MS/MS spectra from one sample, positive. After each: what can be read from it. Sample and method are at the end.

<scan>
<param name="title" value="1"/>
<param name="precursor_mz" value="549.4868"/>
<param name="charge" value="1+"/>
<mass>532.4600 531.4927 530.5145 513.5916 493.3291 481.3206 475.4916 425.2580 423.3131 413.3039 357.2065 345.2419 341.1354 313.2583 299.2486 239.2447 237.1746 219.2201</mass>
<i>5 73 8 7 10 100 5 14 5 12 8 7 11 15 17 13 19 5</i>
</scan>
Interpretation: Composition C35H65O4+; not identified further. This scan alone may not settle the call. Much of the strong signal is not assigned to this ion. RT = 15.9 min

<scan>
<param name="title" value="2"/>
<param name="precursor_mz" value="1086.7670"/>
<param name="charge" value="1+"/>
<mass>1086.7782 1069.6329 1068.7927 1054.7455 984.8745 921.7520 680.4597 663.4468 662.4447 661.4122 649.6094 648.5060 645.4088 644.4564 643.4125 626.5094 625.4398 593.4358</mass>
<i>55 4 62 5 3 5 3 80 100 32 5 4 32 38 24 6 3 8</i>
<assignment>"C70H104NO8+ precursor" "" "" "C69H100NO7+ loss of CH4O" "" "" "" "C41H61NO6+•" "C49H58O+•" "C44H55NO4+•" "C42H81O4+" "" "" "C46H60O2+•" "C45H55O3+" "" "" ""</assignment>
</scan>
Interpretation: Ion formula probably C70H104NO8+. Another ion of the same compound would help confirm this. RT = 15.6 min

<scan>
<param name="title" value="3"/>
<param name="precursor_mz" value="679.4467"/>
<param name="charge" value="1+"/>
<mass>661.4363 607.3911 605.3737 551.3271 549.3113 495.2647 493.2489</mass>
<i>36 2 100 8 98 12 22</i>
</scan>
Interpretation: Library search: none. Ranked ion formulas (unconfirmed): C42H64O5P+ 0.54; C32H63N4O11+ 0.19. If right, neutral C42H63O5P, [M+H]+. If C42H64O5P+: assigned ions: 661.4363 C42H62O4P+, 605.3737 C38H54O4P+, 551.3271 C34H48O4P+, 549.3113 C34H46O4P+, 495.2647 C30H40O4P+, 493.2489 C30H38O4P+. Mass differences fit H2O to 661.4363. RT = 16.4 min

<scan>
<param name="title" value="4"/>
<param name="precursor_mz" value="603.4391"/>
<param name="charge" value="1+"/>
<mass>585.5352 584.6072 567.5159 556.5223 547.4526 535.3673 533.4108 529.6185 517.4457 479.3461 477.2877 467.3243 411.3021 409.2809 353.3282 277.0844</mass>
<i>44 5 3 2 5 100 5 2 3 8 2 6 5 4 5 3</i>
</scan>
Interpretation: Ion formula probably C40H59O4+. This scan alone may not settle the call. Much of the strong signal is not assigned to this ion. RT = 15.7 min

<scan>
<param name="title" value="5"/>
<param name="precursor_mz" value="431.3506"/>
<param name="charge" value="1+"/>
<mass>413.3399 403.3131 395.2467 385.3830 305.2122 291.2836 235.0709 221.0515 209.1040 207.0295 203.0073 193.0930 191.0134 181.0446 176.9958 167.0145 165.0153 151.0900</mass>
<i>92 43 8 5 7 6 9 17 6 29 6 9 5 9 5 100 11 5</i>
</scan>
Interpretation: Ion formula probably C28H47O3+. Much of the strong signal is not assigned to this ion. RT = 16.4 min

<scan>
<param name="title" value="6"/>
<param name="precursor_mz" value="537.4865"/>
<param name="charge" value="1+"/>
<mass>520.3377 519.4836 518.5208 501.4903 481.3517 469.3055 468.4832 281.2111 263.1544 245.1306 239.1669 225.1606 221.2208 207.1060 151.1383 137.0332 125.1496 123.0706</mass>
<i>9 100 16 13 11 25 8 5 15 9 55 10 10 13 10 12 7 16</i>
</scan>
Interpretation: Ion formula probably C34H65O4+. RT = 16.2 min

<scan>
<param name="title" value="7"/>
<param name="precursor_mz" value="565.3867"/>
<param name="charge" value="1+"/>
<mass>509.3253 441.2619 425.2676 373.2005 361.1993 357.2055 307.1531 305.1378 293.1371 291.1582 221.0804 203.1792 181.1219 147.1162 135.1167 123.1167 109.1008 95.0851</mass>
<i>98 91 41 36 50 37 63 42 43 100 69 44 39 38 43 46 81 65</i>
<assignment>"C32H45O5+ loss of C4H8" "C27H37O5+" "C27H37O4+" "C22H29O5+" "C21H29O5+" "C22H29O4+" "C17H23O5+" "C17H21O5+" "C16H21O5+" "C17H23O4+" "C12H13O4+" "C15H23+" "C11H17O2+" "C11H15+" "C10H15+" "C9H15+" "C8H13+" "C7H11+"</assignment>
</scan>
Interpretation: Likely formula C36H52O5 ([M+H]+, ion C36H53O5+). Likely class: Prenol lipids. RT = 16.0 min.
Possible structures for C36H52O5 [M+H]+ (probability): 0.11 CCC(C)C(=O)C12C(=O)C3=C(OC(C)(C)C4OC34)C(CC=C(C)C)(CC(CC=C(C)C)C1(C)CCC=C(C)C)C2=O (in silico); 0.03 C=C(C)C=CCC1(C)C(CC=C(C)C)CC2(CC=C(C)C)C(=O)C3=C(OC(C(C)(C)O)C3)C1(C(=O)C(C)CC)C2=O (in silico); 0.86 something else

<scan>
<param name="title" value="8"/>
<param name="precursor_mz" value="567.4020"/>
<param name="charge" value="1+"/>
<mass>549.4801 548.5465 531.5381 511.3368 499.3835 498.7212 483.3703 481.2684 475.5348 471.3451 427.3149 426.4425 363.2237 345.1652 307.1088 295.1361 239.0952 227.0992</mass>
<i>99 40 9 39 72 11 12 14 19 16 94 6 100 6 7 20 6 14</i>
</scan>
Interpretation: Composition C36H55O5+; not identified further. This scan alone may not settle the call. Much of the strong signal is not assigned to this ion. RT = 15.4 min

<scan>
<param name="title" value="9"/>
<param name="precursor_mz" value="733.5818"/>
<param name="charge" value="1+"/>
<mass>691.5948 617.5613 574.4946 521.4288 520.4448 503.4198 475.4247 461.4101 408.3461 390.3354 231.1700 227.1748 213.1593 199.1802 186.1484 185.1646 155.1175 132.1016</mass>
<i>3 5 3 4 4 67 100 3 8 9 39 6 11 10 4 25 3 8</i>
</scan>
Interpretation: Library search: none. Ranked ion formulas (unconfirmed): C40H82N2O7P+ 0.31; C42H77N4O6+ 0.15. Small ions: 132.1016 C6H14NO2+. RT = 16.1 min

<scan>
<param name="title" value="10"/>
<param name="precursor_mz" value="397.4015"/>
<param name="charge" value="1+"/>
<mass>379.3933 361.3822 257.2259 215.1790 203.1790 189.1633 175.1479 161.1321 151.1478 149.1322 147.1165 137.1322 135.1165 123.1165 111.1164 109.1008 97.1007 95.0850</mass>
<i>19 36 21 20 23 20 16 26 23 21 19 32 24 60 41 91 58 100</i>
<assignment>"C26H51O+ loss of H2O" "C26H49+ loss of 2 H2O" "" "" "" "" "" "" "C11H19+" "C11H17+" "" "C10H17+" "C10H15+" "C9H15+" "C8H15+" "C8H13+" "C7H13+" "C7H11+"</assignment>
</scan>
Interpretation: Likely formula C26H52O2 ([M+H]+, ion C26H53O2+). Likely class: Fatty Acyls. RT = 15.6 min

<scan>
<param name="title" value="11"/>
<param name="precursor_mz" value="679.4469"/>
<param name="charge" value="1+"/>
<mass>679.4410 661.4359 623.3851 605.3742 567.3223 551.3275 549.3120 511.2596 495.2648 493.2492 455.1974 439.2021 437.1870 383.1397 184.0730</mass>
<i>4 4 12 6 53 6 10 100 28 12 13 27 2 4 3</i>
<assignment>"C42H64O5P+ precursor" "C42H62O4P+ loss of H2O" "C38H56O5P+ loss of C4H8" "C38H54O4P+ loss of C4H10O" "C34H48O5P+" "C34H48O4P+" "C34H46O4P+" "C30H40O5P+" "C30H40O4P+" "C30H38O4P+" "C26H32O5P+" "C26H32O4P+" "" "C22H24O4P+" ""</assignment>
</scan>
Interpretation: Ion formula probably C42H64O5P+. RT = 16.1 min.
Possible structures for C42H63O5P [M+H]+ (probability): 0.14 CC(C)(C)c1ccc(OP(=O)(Oc2ccc(C(C)(C)C)cc2C(C)(C)C)Oc2ccc(C(C)(C)CO)cc2C(C)(C)C)c(C(C)(C)C)c1 (in silico); 0.86 something else

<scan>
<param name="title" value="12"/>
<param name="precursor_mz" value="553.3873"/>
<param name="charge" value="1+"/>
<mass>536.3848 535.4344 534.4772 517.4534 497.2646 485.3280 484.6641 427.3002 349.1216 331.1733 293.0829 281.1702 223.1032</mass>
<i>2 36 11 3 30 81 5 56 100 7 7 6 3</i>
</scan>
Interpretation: Ion formula probably C35H53O5+. This scan alone may not settle the call. Much of the strong signal is not assigned to this ion. RT = 15.4 min

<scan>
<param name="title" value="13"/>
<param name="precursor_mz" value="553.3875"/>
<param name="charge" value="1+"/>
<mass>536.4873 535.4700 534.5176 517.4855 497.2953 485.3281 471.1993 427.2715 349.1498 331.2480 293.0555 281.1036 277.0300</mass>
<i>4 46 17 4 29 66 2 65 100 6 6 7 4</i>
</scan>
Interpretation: Ion formula probably C35H53O5+. This scan alone may not settle the call. Much of the strong signal is not assigned to this ion. RT = 16.0 min

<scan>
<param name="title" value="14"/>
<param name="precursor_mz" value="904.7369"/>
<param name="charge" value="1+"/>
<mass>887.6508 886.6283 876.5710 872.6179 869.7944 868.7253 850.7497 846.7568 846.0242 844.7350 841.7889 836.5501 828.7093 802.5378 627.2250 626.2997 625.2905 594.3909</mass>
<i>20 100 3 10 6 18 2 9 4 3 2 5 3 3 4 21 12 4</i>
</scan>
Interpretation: Ion formula probably C58H98NO6+. Much of the strong signal is not assigned to this ion. RT = 15.2 min

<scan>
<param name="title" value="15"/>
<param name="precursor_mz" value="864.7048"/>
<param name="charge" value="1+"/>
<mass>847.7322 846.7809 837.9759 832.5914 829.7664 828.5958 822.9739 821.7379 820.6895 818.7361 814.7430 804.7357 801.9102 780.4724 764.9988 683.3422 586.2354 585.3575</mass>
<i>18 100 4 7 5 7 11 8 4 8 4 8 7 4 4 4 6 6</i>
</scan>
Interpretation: Ion formula probably C55H94NO6+. Much of the strong signal is not assigned to this ion. RT = 15.4 min

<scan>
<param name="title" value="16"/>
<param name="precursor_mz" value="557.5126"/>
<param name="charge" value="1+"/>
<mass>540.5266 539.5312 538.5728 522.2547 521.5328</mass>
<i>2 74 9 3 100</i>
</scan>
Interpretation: Ion formula probably C34H69O5+. This scan alone may not settle the call. Much of the strong signal is not assigned to this ion. RT = 15.3 min

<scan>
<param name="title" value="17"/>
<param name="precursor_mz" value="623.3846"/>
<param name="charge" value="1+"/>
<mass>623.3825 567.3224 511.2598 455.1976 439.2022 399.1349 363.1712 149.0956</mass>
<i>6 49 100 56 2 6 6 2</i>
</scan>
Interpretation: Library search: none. Ranked ion formulas (unconfirmed): C38H56O5P+ 0.29. Mass differences fit C4H8 to 567.3224. RT = 16.2 min

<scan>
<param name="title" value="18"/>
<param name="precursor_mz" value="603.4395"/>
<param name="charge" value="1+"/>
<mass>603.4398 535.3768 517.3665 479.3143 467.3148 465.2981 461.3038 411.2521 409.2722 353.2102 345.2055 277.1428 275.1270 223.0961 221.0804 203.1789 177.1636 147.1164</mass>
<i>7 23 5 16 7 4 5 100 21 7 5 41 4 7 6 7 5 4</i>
<assignment>"C40H59O4+ precursor" "C35H51O4+ loss of C5H8" "C35H49O3+ loss of C5H10O" "C31H43O4+" "C30H43O4+" "C30H41O4+" "C31H41O3+" "C26H35O4+" "C27H37O3+" "C23H29O3+" "C21H29O4+" "C16H21O4+" "C16H19O4+" "C12H15O4+" "C12H13O4+" "C15H23+" "C13H21+" "C11H15+"</assignment>
</scan>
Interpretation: Ion formula probably C40H59O4+. RT = 15.3 min

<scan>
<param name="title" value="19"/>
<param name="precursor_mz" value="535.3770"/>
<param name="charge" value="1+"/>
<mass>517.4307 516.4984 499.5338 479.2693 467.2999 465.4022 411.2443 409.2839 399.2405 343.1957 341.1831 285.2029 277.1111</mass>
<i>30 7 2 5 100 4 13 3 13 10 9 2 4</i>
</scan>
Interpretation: Ion formula probably C35H51O4+. This scan alone may not settle the call. Much of the strong signal is not assigned to this ion. RT = 15.9 min

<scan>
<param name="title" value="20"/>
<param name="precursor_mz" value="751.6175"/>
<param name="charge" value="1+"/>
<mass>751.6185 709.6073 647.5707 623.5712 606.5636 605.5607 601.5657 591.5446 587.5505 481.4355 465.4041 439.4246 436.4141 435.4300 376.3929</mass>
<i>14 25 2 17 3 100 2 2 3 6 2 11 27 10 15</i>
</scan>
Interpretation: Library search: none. Ranked ion formulas (unconfirmed): C44H83N2O7+ 0.41. Mass differences fit C2H2O to 709.6073, C6H10O4 to 605.5607. RT = 15.8 min

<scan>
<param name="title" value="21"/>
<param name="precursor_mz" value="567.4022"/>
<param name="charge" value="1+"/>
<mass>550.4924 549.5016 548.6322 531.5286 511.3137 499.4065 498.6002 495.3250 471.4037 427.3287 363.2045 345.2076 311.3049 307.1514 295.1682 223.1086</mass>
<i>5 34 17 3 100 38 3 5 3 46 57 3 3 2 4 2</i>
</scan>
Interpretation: Ion formula probably C36H55O5+. This scan alone may not settle the call. Much of the strong signal is not assigned to this ion. RT = 16.1 min

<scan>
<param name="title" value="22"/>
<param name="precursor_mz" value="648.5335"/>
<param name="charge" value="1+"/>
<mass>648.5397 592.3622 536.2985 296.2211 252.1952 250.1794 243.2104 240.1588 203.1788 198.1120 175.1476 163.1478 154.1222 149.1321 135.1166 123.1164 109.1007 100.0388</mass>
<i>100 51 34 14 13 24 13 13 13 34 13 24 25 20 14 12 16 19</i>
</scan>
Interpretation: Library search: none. Formula: undetermined. Small ions: 163.1478 C12H19+, 154.1222 C9H16NO+, 149.1321 C11H17+, 135.1166 C10H15+, 123.1164 C9H15+, 109.1007 C8H13+, 100.0388 C4H6NO2+. RT = 16.0 min

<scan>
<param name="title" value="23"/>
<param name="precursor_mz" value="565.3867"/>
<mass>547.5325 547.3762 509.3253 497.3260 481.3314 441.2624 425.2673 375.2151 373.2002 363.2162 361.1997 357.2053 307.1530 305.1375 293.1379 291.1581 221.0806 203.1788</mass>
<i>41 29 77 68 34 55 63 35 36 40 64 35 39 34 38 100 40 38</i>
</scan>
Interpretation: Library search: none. Ranked ion formulas (unconfirmed): C36H53O5+ 0.89. If C36H53O5+: fragments: 547.3762 C36H51O4+, 509.3253 C32H45O5+, 497.3260 C31H45O5+, 481.3314 C31H45O4+, 441.2624 C27H37O5+, 425.2673 C27H37O4+, 375.2151 C22H31O5+, 373.2002 C22H29O5+, 363.2162 C21H31O5+, 361.1997 C21H29O5+, 357.2053 C22H29O4+, 307.1530 C17H23O5+, 305.1375 C17H21O5+, 293.1379 C16H21O5+, 291.1581 C17H23O4+, 221.0806 C12H13O4+, 203.1788 C15H23+. Mass differences fit H2O to 547.3762, C4H8 to 509.3253, C5H8 to 497.3260. RT = 15.5 min

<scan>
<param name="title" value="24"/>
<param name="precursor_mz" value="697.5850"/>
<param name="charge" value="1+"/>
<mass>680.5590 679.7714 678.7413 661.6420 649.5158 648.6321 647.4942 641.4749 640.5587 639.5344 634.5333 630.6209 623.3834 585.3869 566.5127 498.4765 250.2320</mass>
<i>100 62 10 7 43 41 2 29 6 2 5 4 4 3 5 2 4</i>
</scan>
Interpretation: Likely inorganic or metal-containing ion. RT = 16.1 min

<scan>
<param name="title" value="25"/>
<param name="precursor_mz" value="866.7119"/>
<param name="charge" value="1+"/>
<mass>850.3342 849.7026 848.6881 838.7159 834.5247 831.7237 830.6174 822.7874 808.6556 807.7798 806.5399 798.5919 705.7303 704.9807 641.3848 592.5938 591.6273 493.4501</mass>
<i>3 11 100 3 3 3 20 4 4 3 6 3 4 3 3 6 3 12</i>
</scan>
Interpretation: Ion formula probably C55H94NO6+. RT = 15.3 min

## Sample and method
Source given for the study: soil microbial community
Mass spectrometer: LTQ Orbitrap Velos Pro
Method: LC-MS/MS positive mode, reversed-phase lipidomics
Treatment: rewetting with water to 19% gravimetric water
Material: arid grassland soil
Time: 180 min after wet-up
Dataset: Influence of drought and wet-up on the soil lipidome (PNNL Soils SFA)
Tags: soil lipidomics, drought, wet-up
Repository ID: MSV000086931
